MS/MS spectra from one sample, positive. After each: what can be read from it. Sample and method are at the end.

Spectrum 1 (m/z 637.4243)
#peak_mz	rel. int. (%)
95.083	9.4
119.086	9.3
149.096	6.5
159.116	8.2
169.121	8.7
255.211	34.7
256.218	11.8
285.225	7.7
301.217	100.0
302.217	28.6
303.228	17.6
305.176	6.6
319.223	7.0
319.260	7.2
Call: Best ion formula, uncertain: C36H61O9+. This scan alone may not settle the call. (p = 0.67). Observed at 14.7 min.
Peaks:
  319.260 C21H35O2+
  319.223 C20H31O3+
  305.176 C18H25O4+
  303.228 C20H31O2+
  301.217 C20H29O2+
  255.211 C19H27+
  169.121 C10H17O2+
  159.116 C12H15+
  149.096 C10H13O+
  119.086 C9H11+

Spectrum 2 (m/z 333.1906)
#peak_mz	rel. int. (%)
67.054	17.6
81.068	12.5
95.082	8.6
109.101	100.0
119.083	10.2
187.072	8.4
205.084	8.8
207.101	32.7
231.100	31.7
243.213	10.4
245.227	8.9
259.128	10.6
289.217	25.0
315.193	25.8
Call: Reads as calcium adduct ion (CaC15H33O5+). (p = 0.53). Observed at 15.2 min.

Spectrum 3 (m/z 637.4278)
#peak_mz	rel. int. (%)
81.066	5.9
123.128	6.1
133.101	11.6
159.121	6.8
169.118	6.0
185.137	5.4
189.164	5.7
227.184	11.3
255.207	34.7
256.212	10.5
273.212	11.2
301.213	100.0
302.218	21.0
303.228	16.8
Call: Best ion formula, uncertain: C36H61O9+. This scan alone may not settle the call. (p = 0.72). Observed at 14.7 min.
Peaks:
  303.228 C20H31O2+
  301.213 C20H29O2+
  189.164 C14H21+
  133.101 C10H13+

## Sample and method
Sample origin: Eremophila flabellata
Mass spectrometer: micrOTOF-Q II
Run details: phylogenetic clade: h12; setting: eremean; material: leaf extract
Title: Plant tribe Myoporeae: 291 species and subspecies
